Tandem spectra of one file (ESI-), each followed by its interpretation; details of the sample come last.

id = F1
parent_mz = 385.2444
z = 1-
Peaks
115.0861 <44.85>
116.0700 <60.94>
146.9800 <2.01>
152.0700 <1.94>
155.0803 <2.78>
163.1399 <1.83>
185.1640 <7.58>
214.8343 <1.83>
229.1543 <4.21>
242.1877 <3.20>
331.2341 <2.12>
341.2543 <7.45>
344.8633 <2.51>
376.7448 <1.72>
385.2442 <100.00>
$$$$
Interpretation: Tentative composition C18H33N4O5-. Eluted at 6.5 min. Collision energy 30.
Assigned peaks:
  115.0861: C5H11N2O-
  116.0700: C5H10NO2-
  155.0803: C7H11N2O2-
  185.1640: C10H21N2O-
  229.1543: C11H21N2O3-
  242.1877: C17H24N-
  341.2543: C17H33N4O3- loss of CO2
  385.2442: precursor

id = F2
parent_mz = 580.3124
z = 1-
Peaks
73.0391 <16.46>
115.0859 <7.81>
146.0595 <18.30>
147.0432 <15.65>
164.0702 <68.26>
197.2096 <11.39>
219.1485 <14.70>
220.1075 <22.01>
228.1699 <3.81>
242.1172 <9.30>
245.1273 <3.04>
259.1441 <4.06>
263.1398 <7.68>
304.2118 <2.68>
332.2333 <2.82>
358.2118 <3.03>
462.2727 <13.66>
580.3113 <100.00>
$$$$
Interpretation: Tentative composition C31H42N5O6-. Eluted at 6.1 min. Collision energy 30.
Ranked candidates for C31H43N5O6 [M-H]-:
  CC(C)CC(NC(=O)C(Cc1ccccc1)NC(=O)CN)C(=O)NC(C(=O)NC(Cc1ccccc1)C(=O)O)C(C)C (in silico), p=8%
  CCC(C)C(NC(=O)CNC(=O)C(N)Cc1ccccc1)C(=O)NC(C(=O)NC(Cc1ccccc1)C(=O)O)C(C)C (in silico), p=5%
  something else, p=87%
Assigned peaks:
  73.0391: C2H5N2O-
  115.0859: C5H11N2O-
  146.0595: C9H8NO-
  147.0432: C9H7O2-
  164.0702: C9H10NO2-
  219.1485: C13H19N2O-
  220.1075: C11H14N3O2-
  228.1699: C11H22N3O2-
  242.1172: C15H16NO2-
  245.1273: C14H17N2O2-
  259.1441: C15H19N2O2-
  462.2727: C28H36N3O3-
  580.3113: precursor

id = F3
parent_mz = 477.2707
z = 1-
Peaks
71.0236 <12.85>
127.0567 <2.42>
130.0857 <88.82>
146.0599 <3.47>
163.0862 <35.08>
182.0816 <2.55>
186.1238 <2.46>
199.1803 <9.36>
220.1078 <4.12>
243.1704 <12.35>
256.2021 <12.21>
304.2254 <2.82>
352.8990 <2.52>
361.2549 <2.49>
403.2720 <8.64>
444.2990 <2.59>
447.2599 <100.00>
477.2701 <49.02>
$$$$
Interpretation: Tentative composition C24H37N4O6-. Eluted at 6.3 min. Collision energy 30.
Assigned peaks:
  71.0236: C2H3N2O-
  130.0857: C6H12NO2-
  163.0862: C9H11N2O-
  199.1803: C11H23N2O-
  220.1078: C11H14N3O2-
  243.1704: C12H23N2O3-
  447.2599: C23H35N4O5- loss of CH2O
  477.2701: precursor

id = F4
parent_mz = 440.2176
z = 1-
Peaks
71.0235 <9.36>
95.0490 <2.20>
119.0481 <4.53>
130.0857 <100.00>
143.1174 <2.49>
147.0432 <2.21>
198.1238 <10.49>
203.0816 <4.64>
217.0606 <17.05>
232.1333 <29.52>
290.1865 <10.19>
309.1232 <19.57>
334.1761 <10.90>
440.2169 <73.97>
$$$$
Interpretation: Tentatively Phe-Tyr-Ile, CCC(C)C(NC(=O)C(Cc1ccc(O)cc1)NC(=O)C(N)Cc1ccccc1)C(=O)O or a related isomer (C24H31N3O5, [M-H]-). Eluted at 5.9 min. Collision energy 30.
Ranked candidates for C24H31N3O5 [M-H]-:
  Phe-Tyr-Ile, CCC(C)C(NC(=O)C(Cc1ccc(O)cc1)NC(=O)C(N)Cc1ccccc1)C(=O)O, p=24%
  Phe-Tyr-Leu, CC(C)CC(NC(=O)C(Cc1ccc(O)cc1)NC(=O)C(N)Cc1ccccc1)C(=O)O, p=16%
  Tyr-Phe-Leu, CC(C)CC(NC(=O)C(Cc1ccccc1)NC(=O)C(N)Cc1ccc(O)cc1)C(=O)O, p=12%
  Tyr-Phe-Ile, CCC(C)C(NC(=O)C(Cc1ccccc1)NC(=O)C(N)Cc1ccc(O)cc1)C(=O)O, p=3%
  something else, p=45%
Assigned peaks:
  71.0235: C2H3N2O-
  119.0481: C8H7O-
  130.0857: C6H12NO2-
  203.0816: C11H11N2O2-
  217.0606: C11H9N2O3-
  232.1333: C14H18NO2-
  440.2169: precursor

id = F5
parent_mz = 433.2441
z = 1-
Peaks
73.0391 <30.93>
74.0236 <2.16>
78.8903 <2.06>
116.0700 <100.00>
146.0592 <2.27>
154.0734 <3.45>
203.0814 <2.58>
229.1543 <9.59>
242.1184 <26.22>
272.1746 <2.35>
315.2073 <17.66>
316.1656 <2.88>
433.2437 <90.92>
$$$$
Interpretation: Formula: undetermined. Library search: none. Eluted at 6.2 min. Collision energy 30.

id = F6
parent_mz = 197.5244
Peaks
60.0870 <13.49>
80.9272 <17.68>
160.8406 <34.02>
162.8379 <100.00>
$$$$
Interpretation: Likely inorganic or metal-containing ion. Eluted at 6.3 min. Collision energy 30.

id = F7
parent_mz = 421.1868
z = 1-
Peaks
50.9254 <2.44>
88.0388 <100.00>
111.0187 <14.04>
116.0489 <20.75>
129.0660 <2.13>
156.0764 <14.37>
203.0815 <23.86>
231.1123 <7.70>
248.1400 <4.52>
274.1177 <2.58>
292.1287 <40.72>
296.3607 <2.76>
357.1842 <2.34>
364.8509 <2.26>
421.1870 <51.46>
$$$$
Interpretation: Ion C23H25N4O4-, likely [M-H]- of C23H26N4O4; structure open. Eluted at 6.2 min. Collision energy 30.
Ranked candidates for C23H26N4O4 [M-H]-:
  Phe-Trp-Ala, CC(NC(=O)C(Cc1c[nH]c2ccccc12)NC(=O)C(N)Cc1ccccc1)C(=O)O, p=44%
  Sevadicin, CC(NC(=O)C(N)Cc1ccccc1)C(=O)NC(Cc1c[nH]c2ccccc12)C(=O)O, p=15%
  CC(NC(=O)C(Cc1ccccc1)NC(=O)C(N)Cc1c[nH]c2ccccc12)C(=O)O, p=10%
  something else, p=31%
Assigned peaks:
  88.0388: C3H6NO2-
  111.0187: C4H3N2O2-
  116.0489: C8H6N-
  156.0764: C6H10N3O2-
  203.0815: C11H11N2O2-
  231.1123: C13H15N2O2-
  292.1287: C14H18N3O4-
  421.1870: precursor

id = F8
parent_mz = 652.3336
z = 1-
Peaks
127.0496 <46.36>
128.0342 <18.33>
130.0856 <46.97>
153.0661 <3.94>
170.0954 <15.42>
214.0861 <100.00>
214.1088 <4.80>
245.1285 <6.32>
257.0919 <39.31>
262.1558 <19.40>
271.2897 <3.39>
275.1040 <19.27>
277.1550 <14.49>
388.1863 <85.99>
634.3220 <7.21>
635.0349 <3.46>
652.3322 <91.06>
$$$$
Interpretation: Formula: undetermined. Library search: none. Eluted at 6.2 min. Collision energy 30.

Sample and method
Source: Homo sapiens
MS platform: Thermo Q Exactive Plus Orbitrap
This injection: method: HILIC, negative mode; material: jejunum lumen supernatant; time: time point 3; factor: Time point 3
Dataset: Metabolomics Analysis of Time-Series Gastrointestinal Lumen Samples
